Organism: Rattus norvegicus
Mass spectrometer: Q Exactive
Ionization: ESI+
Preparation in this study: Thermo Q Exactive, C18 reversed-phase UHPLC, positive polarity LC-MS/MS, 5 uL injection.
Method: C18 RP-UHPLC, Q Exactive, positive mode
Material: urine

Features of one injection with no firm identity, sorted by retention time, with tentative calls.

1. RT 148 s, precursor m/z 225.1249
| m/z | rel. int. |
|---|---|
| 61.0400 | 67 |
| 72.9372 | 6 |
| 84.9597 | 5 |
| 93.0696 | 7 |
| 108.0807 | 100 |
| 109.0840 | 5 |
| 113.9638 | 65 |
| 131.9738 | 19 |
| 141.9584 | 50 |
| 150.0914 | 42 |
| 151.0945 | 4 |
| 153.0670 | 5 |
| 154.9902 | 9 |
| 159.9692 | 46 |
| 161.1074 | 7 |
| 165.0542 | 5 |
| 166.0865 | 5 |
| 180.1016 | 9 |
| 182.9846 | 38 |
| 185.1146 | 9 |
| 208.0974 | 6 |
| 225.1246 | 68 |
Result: Low-mass fragments fit 166.0865 C9H12NO2+, 161.1074 C10H13N2+, 150.0914 C9H12NO+, 108.0807 C7H10N+, 93.0696 C7H9+. Formula: undetermined. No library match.

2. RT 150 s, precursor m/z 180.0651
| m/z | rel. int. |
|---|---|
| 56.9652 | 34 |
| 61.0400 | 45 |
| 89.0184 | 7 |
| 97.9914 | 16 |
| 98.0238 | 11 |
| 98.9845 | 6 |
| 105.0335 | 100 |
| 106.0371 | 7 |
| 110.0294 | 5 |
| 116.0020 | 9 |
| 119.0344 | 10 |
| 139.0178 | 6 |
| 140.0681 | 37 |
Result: Likely Hippuric acid, O=C(O)CNC(=O)c1ccccc1 or a close isomer (C9H9NO3, [M+H]+). Some main peaks are unassigned, so the spectrum may be mixed.

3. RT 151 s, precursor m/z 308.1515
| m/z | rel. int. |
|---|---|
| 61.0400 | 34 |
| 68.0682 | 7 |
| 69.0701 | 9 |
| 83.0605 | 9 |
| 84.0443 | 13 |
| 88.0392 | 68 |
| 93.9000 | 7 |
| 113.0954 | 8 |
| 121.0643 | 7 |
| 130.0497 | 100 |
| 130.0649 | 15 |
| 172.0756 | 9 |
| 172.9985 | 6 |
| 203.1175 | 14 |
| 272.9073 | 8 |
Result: Low-mass fragments fit 130.0649 C9H8N+, 130.0497 C5H8NO3+, 88.0392 C3H6NO2+, 84.0443 C4H6NO+, 83.0605 C4H7N2+, 69.0701 C5H9+. Often a marker: 130.0649 (indole methylene); isomers are possible. Formula: undetermined. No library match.

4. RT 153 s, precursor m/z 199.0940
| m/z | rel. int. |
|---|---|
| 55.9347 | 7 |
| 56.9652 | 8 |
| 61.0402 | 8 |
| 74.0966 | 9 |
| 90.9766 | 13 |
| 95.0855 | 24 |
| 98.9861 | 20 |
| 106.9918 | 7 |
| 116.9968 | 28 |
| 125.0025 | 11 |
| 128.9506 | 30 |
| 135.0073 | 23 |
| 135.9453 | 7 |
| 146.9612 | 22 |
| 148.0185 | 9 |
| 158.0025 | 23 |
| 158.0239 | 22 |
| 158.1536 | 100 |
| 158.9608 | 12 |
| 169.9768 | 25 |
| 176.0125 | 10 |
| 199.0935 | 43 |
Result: Ion formula C8H16NaO4+; adduct and structure open. This ion alone may not settle the call. Some main peaks are unassigned, so the spectrum may be mixed.

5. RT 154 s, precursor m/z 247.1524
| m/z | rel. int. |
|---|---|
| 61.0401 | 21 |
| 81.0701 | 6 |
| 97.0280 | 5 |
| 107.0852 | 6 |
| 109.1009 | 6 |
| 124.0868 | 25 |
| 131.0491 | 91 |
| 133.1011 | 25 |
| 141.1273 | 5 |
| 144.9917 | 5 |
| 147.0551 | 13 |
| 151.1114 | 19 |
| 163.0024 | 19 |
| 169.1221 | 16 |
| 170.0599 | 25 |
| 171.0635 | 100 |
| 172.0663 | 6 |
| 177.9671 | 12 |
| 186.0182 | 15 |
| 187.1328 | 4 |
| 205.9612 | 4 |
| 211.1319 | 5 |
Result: Low-mass fragments fit 169.1221 C10H17O2+, 133.1011 C10H13+, 124.0868 C6H10N3+, 109.1009 C8H13+, 107.0852 C8H11+, 81.0701 C6H9+. Formula: undetermined. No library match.

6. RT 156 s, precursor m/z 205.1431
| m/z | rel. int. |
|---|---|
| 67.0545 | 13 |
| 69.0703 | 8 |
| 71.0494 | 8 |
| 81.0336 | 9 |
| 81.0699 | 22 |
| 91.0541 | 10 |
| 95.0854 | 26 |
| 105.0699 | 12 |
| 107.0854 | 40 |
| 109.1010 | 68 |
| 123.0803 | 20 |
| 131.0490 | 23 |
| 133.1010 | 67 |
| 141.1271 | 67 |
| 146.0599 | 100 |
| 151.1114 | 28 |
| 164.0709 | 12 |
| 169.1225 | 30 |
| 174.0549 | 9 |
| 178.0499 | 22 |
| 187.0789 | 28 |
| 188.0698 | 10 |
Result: Likely formula C10H20O4 ([M+H]+, ion C10H21O4+).
Peak formulas, by exact mass: 169.1225 = C10H17O2+ loss of 2 H2O; 151.1114 = C10H15O+ loss of 3 H2O; 141.1271 = C9H17O+ loss of CH2O2 + H2O; 133.1010 = C10H13+ loss of H8O4; 123.0803 = C8H11O+ loss of C2H10O3; 109.1010 = C8H13+ loss of C2H8O4; 107.0854 = C8H11+ loss of C2H10O4; 105.0699 = C8H9+ loss of C2H12O4; 95.0854 = C7H11+ loss of C3H10O4; 91.0541 = C7H7+ loss of C3H14O4; 81.0699 = C6H9+ loss of C4H12O4; 81.0336 = C5H5O+ loss of C5H16O3; 71.0494 = C4H7O+ loss of C6H14O3; 69.0703 = C5H9+ loss of C5H12O4; 67.0545 = C5H7+ loss of C5H14O4

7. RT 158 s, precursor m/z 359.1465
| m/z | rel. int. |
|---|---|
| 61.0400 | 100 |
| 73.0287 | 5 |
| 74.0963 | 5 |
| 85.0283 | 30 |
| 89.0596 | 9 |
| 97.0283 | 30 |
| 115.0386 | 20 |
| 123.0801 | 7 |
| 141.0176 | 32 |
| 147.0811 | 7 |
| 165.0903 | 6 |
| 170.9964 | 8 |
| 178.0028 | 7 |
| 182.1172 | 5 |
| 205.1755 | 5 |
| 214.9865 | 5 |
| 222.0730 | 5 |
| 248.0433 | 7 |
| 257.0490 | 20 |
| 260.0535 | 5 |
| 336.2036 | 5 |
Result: Low-mass fragments fit 123.0801 C8H11O+, 115.0386 C5H7O3+, 97.0283 C5H5O2+, 89.0596 C4H9O2+, 85.0283 C4H5O2+, 74.0963 C4H12N+, 73.0287 C3H5O2+. Formula: undetermined. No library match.

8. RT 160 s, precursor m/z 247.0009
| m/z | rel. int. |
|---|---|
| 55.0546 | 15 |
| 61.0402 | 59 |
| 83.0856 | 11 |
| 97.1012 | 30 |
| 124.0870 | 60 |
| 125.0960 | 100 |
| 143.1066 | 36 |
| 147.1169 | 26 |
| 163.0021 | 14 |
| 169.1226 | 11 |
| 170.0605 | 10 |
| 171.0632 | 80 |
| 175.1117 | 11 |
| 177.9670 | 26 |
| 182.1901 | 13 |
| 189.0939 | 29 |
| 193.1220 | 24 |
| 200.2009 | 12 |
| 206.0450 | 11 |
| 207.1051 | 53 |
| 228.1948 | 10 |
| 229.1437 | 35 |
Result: Low-mass fragments fit 55.0546 C4H7+. Formula: undetermined. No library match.

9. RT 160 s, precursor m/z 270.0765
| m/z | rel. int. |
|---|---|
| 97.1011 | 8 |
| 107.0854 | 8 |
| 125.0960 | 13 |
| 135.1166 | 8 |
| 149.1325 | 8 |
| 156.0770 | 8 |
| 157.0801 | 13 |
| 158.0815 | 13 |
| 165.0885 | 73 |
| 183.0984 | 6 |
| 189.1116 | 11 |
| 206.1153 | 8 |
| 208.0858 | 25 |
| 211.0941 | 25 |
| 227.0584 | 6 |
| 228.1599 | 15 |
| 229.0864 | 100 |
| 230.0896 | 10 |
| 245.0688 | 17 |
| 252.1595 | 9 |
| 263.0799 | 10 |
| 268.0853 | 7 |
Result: Formula: undetermined. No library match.

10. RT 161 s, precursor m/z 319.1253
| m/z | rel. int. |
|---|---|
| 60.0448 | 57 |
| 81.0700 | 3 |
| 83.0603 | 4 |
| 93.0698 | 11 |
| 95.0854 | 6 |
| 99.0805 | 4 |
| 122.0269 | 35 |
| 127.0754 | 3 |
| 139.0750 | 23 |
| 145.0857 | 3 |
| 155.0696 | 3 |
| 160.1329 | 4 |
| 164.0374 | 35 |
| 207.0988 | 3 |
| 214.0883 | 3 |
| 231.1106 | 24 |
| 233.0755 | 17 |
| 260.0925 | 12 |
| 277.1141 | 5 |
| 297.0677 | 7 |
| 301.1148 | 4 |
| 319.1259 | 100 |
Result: Low-mass fragments fit 160.1329 C8H18NO2+, 145.0857 C7H13O3+, 127.0754 C7H11O2+, 99.0805 C6H11O+, 95.0854 C7H11+, 93.0698 C7H9+, 83.0603 C4H7N2+, 81.0700 C6H9+, 60.0448 C2H6NO+. Formula: undetermined. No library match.

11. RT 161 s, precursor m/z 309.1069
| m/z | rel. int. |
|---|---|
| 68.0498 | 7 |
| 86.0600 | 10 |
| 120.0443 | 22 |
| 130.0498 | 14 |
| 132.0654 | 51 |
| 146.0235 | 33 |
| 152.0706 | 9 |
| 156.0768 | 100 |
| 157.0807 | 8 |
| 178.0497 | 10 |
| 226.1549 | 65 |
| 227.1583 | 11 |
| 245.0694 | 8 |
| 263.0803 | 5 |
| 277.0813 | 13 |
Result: Neutral losses: CH4O to 277.0813. Low-mass fragments fit 156.0768 C6H10N3O2+, 152.0706 C8H10NO2+, 132.0654 C5H10NO3+, 130.0498 C5H8NO3+, 86.0600 C4H8NO+, 68.0498 C4H6N+. Formula: undetermined. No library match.

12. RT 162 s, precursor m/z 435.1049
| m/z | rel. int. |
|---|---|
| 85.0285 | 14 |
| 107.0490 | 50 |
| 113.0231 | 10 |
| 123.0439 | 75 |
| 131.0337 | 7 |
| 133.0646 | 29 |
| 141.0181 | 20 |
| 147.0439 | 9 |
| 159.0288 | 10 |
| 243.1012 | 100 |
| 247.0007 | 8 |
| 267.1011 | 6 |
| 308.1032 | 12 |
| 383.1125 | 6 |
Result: Low-mass fragments fit 159.0288 C6H7O5+, 123.0439 C7H7O2+, 113.0231 C5H5O3+, 107.0490 C7H7O+, 85.0285 C4H5O2+. Candidate ion formulas, none certain: C22H20NaO8+ 0.42. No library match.

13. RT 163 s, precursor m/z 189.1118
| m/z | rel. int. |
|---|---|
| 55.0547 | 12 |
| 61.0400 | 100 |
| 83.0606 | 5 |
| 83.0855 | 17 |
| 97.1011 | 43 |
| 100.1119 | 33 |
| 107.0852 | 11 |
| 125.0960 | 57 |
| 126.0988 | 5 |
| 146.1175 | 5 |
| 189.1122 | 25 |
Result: Likely formula C9H16O4 ([M+H]+, ion C9H17O4+).
Peak formulas, by exact mass: 189.1122 = precursor; 125.0960 = C8H13O+ loss of CH2O2 + H2O; 107.0852 = C8H11+ loss of CH6O4; 97.1011 = C7H13+ loss of C2H4O4; 83.0855 = C6H11+ loss of C3H6O4; 55.0547 = C4H7+ loss of C5H10O4

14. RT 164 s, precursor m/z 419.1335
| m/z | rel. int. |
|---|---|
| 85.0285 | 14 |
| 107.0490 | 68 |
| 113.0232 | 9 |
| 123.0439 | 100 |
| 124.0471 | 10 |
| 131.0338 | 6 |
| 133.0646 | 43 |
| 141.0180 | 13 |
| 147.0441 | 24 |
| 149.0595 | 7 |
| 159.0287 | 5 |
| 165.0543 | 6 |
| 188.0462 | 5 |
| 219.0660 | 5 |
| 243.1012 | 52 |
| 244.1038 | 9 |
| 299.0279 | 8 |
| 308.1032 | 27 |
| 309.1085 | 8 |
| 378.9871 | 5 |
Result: Likely formula C21H22O9 ([M+H]+, ion C21H23O9+).
Possible structures for C21H22O9 [M+H]+ (probability): 48% Equol 7-O-glucuronide, O=C(O)C1OC(Oc2ccc3c(c2)OCC(c2ccc(O)cc2)C3)C(O)C(O)C1O; 11% Equol 4'-O-glucuronide, O=C(O)C1OC(Oc2ccc(C3COc4cc(O)ccc4C3)cc2)C(O)C(O)C1O; 41% other
Peak formulas, by exact mass: 308.1032 = C19H16O4+•; 243.1012 = C15H15O3+ loss of C6H8O6; 219.0660 = C12H11O4+; 165.0543 = C9H9O3+; 159.0287 = C6H7O5+; 149.0595 = C9H9O2+; 147.0441 = C9H7O2+; 141.0180 = C6H5O4+; 133.0646 = C9H9O+; 131.0338 = C5H7O4+; 123.0439 = C7H7O2+; 113.0232 = C5H5O3+; 107.0490 = C7H7O+; 85.0285 = C4H5O2+

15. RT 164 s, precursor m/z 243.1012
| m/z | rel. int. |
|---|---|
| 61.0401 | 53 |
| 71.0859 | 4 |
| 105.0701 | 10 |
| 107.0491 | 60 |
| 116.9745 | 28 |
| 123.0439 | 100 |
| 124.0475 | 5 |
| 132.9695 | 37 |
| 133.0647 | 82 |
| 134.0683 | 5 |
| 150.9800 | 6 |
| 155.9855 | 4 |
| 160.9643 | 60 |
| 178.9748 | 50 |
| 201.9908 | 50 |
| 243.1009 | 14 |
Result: Likely formula C15H14O3 ([M+H]+, ion C15H15O3+). Some main peaks are unassigned, so the spectrum may be mixed.

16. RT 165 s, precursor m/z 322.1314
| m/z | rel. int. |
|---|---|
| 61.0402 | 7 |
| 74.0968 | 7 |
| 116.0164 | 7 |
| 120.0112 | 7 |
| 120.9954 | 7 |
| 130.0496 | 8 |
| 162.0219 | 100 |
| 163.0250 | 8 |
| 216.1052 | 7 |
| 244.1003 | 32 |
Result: Tentative composition C13H24NO6S+.
Peak formulas, by exact mass: 244.1003 = C11H18NO3S+ loss of C2H6O3; 216.1052 = C10H18NO2S+ loss of C3H6O4; 162.0219 = C5H8NO3S+ loss of C8H16O3; 130.0496 = C5H8NO3+ loss of C8H16O3S; 120.9954 = C3H5O3S+; 120.0112 = C3H6NO2S+; 116.0164 = C4H6NOS+; 74.0968 = C4H12N+

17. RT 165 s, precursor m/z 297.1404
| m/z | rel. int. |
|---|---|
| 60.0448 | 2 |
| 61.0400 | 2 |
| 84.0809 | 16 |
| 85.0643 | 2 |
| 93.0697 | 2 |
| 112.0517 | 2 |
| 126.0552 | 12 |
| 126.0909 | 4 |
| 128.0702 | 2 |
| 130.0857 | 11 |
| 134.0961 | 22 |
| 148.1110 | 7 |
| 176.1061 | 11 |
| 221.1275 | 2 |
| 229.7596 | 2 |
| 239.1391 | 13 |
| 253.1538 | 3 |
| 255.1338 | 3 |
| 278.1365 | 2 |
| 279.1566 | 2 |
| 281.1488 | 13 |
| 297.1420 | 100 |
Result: Low-mass fragments fit 134.0961 C9H12N+, 126.0552 C6H8NO2+, 93.0697 C7H9+, 84.0809 C5H10N+, 60.0448 C2H6NO+. Often a marker: 84.0809 (lysine or pipecolate immonium); isomers are possible. Formula: undetermined. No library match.

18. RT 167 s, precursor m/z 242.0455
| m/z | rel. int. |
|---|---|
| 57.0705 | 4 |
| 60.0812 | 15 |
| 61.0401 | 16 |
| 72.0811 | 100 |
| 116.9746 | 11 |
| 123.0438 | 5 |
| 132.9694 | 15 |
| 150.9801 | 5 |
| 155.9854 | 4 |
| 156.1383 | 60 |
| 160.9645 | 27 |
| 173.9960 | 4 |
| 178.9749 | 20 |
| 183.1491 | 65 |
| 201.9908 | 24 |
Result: Reads as inorganic or metal-containing ion. A better scan would help confirm this.

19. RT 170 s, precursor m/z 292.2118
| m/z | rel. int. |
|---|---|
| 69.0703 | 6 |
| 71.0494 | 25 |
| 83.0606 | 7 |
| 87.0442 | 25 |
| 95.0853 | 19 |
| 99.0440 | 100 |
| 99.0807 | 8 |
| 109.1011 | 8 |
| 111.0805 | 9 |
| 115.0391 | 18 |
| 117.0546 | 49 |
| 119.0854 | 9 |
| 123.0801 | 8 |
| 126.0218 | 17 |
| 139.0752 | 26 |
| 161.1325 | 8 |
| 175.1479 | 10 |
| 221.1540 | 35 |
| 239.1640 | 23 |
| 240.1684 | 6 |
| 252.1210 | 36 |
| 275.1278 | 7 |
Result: A weak lead: FA 14:1;O3, C14H26O5, [M+NH4]+.
Peak formulas, by exact mass: 239.1640 = C14H23O3+ loss of 2 H2O + NH3; 221.1540 = C14H21O2+ loss of H9NO3; 175.1479 = C13H19+ loss of CH11NO5; 161.1325 = C12H17+ loss of C2H13NO5; 139.0752 = C8H11O2+ loss of C6H19NO3; 123.0801 = C8H11O+ loss of C6H19NO4; 119.0854 = C9H11+ loss of C5H19NO5; 117.0546 = C5H9O3+ loss of C9H21NO2; 115.0391 = C5H7O3+ loss of C9H23NO2; 111.0805 = C7H11O+ loss of C7H19NO4; 109.1011 = C8H13+ loss of C6H17NO5; 99.0807 = C6H11O+ loss of C8H19NO4; 99.0440 = C5H7O2+ loss of C9H23NO3; 95.0853 = C7H11+ loss of C7H19NO5; 87.0442 = C4H7O2+; 71.0494 = C4H7O+; 69.0703 = C5H9+

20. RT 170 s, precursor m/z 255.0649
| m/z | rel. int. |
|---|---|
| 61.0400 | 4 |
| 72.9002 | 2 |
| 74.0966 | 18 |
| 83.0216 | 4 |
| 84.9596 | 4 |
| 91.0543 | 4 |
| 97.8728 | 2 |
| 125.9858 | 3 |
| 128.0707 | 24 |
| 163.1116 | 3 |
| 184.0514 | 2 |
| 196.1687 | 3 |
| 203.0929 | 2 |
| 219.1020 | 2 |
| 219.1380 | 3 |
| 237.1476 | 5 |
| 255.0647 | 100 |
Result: Low-mass fragments fit 128.0707 C6H10NO2+, 91.0543 C7H7+, 74.0966 C4H12N+. Often a marker: 91.0543 (benzyl or tropylium); isomers are possible. Formula: undetermined. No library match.

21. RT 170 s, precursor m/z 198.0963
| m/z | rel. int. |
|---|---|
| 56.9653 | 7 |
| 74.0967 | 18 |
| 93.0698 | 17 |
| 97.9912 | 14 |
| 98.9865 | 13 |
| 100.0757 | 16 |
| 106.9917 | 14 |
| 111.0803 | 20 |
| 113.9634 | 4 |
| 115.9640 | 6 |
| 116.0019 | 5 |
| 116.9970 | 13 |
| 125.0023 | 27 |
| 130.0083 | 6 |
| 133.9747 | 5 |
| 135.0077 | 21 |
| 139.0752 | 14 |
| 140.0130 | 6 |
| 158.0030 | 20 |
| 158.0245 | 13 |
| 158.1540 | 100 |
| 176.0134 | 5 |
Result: Low-mass fragments fit 111.0803 C7H11O+, 100.0757 C5H10NO+, 93.0698 C7H9+, 74.0967 C4H12N+. Formula: undetermined. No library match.

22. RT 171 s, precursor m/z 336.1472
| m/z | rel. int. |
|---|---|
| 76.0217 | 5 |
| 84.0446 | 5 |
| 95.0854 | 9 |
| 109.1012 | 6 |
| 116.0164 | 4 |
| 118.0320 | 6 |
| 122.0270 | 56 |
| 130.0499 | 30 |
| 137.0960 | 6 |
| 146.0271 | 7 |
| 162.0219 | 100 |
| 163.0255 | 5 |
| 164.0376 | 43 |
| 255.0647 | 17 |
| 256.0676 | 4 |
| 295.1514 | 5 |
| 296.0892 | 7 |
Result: Likely formula C14H25NO6S ([M+H]+, ion C14H26NO6S+).
Possible structures for C14H25NO6S [M+H]+ (probability): 29% CCCCCC(O)C(CC(=O)O)SCC(NC(C)=O)C(=O)O; 71% other
Peak formulas, by exact mass: 164.0376 = C5H10NO3S+ loss of C9H16O3; 162.0219 = C5H8NO3S+ loss of C9H18O3; 146.0271 = C5H8NO2S+ loss of C9H18O4; 137.0960 = C9H13O+ loss of C5H13NO5S; 130.0499 = C5H8NO3+; 122.0270 = C3H8NO2S+; 118.0320 = C4H8NOS+; 116.0164 = C4H6NOS+; 109.1012 = C8H13+; 95.0854 = C7H11+; 84.0446 = C4H6NO+; 76.0217 = C2H6NS+
